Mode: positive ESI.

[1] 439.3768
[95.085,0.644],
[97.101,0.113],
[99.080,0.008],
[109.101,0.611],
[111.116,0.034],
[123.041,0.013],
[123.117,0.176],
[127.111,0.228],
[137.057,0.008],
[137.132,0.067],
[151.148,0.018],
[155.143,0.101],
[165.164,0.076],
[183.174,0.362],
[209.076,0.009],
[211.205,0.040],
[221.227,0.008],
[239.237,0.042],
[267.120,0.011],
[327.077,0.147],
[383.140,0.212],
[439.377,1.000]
Ion formula probably C27H51O4+. Estimated probability 0.80. Elutes at 26.1 min.
Peaks: 95.085: C7H11+; 97.101: C7H13+; 109.101: C8H13+; 111.116: C8H15+; 123.117: C9H15+; 127.111: C8H15O+; 137.132: C10H17+; 155.143: C10H19O+; 165.164: C12H21+; 183.174: C12H23O+; 211.205: C14H27O+; 239.237: C16H31O+; 439.377: precursor

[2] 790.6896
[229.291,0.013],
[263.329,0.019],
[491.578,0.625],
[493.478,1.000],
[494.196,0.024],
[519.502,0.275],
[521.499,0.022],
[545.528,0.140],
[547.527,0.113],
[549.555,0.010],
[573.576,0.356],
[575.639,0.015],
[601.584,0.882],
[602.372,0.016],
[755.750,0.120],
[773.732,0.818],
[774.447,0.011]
Ion formula probably C49H92NO6+. This scan alone may not settle the call. Elutes at 26.1 min.

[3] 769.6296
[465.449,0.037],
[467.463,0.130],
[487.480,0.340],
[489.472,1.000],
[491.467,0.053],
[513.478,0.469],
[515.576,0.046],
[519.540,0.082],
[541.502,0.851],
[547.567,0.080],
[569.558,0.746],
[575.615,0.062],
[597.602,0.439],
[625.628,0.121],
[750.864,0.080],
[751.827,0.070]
The ion is C47H86NaO6+. This scan alone may not settle the call. Elutes at 26.1 min.

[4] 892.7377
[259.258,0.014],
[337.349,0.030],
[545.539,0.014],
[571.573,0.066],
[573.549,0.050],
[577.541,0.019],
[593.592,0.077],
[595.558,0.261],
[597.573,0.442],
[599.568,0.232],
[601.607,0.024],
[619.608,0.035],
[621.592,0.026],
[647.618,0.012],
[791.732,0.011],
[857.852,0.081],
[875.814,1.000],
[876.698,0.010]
Ion formula probably C57H98NO6+. Elutes at 26.2 min.

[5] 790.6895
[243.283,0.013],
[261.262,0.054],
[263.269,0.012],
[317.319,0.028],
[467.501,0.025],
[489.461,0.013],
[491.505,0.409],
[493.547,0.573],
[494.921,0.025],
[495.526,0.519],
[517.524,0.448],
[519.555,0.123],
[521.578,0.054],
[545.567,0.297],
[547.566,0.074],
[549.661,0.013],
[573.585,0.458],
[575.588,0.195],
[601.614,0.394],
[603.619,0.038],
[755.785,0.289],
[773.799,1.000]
Ion formula probably C49H92NO6+. This scan alone may not settle the call. Elutes at 26.3 min.

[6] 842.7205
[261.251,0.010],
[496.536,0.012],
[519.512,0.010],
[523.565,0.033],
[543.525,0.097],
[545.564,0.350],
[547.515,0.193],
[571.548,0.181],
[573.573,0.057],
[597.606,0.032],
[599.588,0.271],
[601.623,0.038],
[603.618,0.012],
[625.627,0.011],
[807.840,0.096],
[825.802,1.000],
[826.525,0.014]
The ion is C53H96NO6+. This scan alone may not settle the call. Much of the strong signal is not assigned to this ion. Elutes at 26.3 min.

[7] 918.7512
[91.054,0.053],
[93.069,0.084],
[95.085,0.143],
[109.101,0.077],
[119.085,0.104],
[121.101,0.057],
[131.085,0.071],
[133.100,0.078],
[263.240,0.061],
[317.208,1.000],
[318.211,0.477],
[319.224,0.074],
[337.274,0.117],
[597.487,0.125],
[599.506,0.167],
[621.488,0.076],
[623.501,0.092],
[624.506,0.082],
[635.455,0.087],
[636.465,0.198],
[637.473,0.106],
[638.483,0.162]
The ion is C59H100NO6+. Elutes at 26.3 min.

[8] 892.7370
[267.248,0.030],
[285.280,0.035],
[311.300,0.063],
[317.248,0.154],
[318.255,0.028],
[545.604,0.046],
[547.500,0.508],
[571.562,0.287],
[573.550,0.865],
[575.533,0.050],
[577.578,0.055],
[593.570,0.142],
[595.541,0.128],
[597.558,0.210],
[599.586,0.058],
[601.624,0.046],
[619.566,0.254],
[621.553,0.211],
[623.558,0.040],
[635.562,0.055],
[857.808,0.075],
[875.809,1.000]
Ion formula probably C57H98NO6+. Elutes at 26.4 min.

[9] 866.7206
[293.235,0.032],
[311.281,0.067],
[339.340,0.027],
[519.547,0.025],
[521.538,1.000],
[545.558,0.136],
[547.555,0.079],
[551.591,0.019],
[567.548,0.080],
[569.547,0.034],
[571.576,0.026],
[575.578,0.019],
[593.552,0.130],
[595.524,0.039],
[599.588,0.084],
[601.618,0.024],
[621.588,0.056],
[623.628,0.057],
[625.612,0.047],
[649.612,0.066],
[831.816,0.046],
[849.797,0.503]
Ion formula probably C55H96NO6+. Elutes at 26.4 min.

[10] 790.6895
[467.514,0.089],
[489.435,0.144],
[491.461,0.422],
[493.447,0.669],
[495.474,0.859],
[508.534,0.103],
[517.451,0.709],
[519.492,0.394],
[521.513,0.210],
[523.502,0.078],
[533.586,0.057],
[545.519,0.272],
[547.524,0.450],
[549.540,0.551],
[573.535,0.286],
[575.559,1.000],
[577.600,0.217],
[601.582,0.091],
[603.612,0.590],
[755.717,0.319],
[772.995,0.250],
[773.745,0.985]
Ion formula probably C49H92NO6+. Elutes at 26.4 min.

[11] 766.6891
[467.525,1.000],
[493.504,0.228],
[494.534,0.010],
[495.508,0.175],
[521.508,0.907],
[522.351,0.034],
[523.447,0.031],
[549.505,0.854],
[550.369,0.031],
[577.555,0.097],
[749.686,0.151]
The ion is C47H92NO6+. This scan alone may not settle the call. Elutes at 26.6 min.

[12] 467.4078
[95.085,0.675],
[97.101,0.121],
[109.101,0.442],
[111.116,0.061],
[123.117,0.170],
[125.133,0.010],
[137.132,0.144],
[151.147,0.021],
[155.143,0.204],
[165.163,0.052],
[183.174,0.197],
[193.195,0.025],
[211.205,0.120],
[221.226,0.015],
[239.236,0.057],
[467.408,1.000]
Ion formula probably C29H55O4+. Class: Glycerolipids. Estimated probability 0.66. Elutes at 26.7 min.
Peaks: 95.085: C7H11+; 97.101: C7H13+; 109.101: C8H13+; 111.116: C8H15+; 123.117: C9H15+; 137.132: C10H17+; 155.143: C10H19O+; 165.163: C12H21+; 183.174: C12H23O+; 211.205: C14H27O+; 239.236: C16H31O+; 467.408: precursor

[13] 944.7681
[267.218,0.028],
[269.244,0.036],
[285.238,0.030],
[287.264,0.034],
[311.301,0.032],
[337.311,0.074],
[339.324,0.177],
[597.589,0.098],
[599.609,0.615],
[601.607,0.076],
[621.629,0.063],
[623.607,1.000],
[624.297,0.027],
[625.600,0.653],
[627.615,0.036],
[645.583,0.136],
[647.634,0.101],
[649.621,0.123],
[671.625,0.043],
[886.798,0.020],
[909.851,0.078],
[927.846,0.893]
Ion formula probably C61H102NO6+. This scan alone may not settle the call. Elutes at 26.7 min.

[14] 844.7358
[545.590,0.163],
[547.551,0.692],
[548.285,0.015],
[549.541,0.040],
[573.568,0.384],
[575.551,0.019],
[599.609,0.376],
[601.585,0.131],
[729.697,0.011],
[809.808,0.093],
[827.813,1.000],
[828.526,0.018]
The ion is C53H98NO6+. This scan alone may not settle the call. Elutes at 26.8 min.

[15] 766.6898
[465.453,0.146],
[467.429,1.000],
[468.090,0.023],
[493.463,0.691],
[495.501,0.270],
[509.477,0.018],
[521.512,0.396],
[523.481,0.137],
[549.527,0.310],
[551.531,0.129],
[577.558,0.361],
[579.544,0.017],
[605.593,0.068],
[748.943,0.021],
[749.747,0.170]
Ion formula probably C47H92NO6+. This scan alone may not settle the call. Elutes at 26.8 min.

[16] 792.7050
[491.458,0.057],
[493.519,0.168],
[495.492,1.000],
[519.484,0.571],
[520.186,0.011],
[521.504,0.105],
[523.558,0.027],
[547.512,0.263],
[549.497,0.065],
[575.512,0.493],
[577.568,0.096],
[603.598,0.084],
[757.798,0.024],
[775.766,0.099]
The ion is C49H94NO6+. Elutes at 26.8 min.

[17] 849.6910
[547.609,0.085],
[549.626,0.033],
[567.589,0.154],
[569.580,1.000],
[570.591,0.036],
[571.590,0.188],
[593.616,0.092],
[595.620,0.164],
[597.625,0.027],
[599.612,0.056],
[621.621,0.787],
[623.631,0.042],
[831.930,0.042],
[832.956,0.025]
The ion is C53H94NaO6+. This scan alone may not settle the call. Elutes at 26.8 min.

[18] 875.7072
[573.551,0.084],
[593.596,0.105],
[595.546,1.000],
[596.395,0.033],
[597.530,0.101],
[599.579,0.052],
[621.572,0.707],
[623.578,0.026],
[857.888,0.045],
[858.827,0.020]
The ion is C55H96NaO6+. This scan alone may not settle the call. Elutes at 26.9 min.

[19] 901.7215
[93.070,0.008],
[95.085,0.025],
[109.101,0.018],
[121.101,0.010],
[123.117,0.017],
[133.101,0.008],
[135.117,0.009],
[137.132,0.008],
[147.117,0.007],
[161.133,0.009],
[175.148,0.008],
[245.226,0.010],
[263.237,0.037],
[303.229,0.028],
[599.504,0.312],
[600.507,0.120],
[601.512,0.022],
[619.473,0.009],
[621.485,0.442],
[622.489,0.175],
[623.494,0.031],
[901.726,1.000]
Ion formula probably C57H98NaO6+. Elutes at 26.9 min.
Peaks: 95.085: C7H11+; 109.101: C8H13+; 263.237: C18H31O+; 303.229: C18H32NaO2+; 599.504: C39H67O4+; 901.726: precursor

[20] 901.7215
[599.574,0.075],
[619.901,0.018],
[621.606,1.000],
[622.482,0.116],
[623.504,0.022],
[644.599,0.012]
The ion is C57H98NaO6+. This scan alone may not settle the call. Elutes at 26.9 min.

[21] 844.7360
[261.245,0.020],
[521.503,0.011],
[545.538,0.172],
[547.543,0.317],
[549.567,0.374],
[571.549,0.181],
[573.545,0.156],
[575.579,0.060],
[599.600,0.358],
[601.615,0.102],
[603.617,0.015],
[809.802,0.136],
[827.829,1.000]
Ion formula probably C53H98NO6+. Elutes at 26.9 min.

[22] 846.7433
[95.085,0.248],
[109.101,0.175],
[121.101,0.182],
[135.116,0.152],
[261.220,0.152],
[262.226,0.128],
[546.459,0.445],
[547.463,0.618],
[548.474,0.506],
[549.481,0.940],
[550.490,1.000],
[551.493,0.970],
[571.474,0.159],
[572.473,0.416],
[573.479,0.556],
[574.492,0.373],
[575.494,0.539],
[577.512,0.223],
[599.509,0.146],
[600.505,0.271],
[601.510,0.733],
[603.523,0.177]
The ion is C53H98NO6+. What was isolated is the M+2 isotope of that ion. Elutes at 27.0 min.

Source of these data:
MS platform: LTQ Velos ETD
This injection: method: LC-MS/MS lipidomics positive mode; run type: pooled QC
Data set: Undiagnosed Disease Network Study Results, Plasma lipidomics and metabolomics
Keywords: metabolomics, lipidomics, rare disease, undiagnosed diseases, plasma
